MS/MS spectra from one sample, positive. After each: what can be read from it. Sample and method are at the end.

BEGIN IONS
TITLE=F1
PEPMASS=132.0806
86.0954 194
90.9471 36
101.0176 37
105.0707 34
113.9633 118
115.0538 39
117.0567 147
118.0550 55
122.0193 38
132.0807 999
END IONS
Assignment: The ion is C9H10N+. Observed at 1.9 min.

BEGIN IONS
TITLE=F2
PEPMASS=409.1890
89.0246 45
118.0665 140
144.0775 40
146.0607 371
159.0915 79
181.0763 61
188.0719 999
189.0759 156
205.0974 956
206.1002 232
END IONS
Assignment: The ion is C22H25N4O4+. Observed at 1.9 min.

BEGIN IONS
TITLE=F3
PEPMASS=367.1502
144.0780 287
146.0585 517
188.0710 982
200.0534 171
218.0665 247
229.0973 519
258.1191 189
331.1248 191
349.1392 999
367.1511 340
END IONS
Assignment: C17H23N2O7+; most likely C17H22N2O7 as [M+H]+. No structure assigned. Observed at 1.9 min.
Ranked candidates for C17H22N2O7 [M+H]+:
  O=C(O)C(Cc1c[nH]c2ccccc12)NCC(=O)C(O)C(O)C(O)CO 20%
  N-(1-Deoxy-1-fructosyl)tryptophan, O=C(O)C(Cc1c[nH]c2ccccc12)NCC1(O)OC(CO)C(O)C1O 4%
  other 76%
Fragment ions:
  188.0710 = C11H10NO2+
  218.0665 = C8H12NO6+
  229.0973 = C13H13N2O2+
  349.1392 = C17H21N2O6+ loss of H2O
  367.1511 = C17H23N2O7+ (precursor)

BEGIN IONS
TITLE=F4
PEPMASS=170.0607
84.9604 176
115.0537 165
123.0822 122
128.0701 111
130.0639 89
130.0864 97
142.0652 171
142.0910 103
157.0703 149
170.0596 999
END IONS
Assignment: The ion is C11H8NO+. A better scan would help confirm this. Observed at 1.9 min.

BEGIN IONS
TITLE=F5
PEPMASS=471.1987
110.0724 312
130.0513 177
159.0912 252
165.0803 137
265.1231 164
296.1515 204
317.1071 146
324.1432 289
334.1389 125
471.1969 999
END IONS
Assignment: Tentative composition C22H27N6O6+. Observed at 1.9 min.
Ranked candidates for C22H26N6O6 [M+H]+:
  NC(Cc1cnc[nH]1)C(=O)NC(Cc1c[nH]c2ccccc12)C(=O)NC(CCC(=O)O)C(=O)O 8%
  NC(Cc1c[nH]c2ccccc12)C(=O)NC(Cc1cnc[nH]1)C(=O)NC(CCC(=O)O)C(=O)O 5%
  NC(CCC(=O)NC(Cc1c[nH]c2ccccc12)C(=O)NC(Cc1cnc[nH]1)C(=O)O)C(=O)O (in silico) 4%
  other 83%
Fragment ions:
  159.0912 = C10H11N2+
  265.1231 = C18H17O2+
  296.1515 = C16H18N5O+
  324.1432 = C14H20N4O5+•
  471.1969 = C22H27N6O6+ (precursor)

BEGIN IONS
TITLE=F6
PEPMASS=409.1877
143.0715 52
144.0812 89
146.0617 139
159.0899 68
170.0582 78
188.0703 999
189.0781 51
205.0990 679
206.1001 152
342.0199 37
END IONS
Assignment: The ion is C22H25N4O4+. A better scan would help confirm this. Observed at 1.9 min.
Fragment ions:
  144.0812 = C10H10N+
  188.0703 = C11H10NO2+
  189.0781 = C9H9N4O+

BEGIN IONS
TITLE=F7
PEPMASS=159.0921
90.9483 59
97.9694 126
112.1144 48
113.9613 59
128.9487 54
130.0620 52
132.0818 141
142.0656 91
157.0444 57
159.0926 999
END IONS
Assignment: Tentative composition C10H11N2+. May be an in-source fragment. Observed at 1.9 min.

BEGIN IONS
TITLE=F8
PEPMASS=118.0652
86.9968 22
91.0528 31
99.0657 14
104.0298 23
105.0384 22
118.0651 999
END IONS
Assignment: Tentative composition C8H8N+. Observed at 1.9 min.

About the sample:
Sample origin: Homo sapiens
Acquired on: maXis 4G
Preparation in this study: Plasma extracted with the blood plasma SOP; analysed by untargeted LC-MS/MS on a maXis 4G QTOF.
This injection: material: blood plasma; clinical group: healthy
Title: Nobel twin study blood plasma
Keywords: blood, serum, twins, NAFLD, Cirrhosis
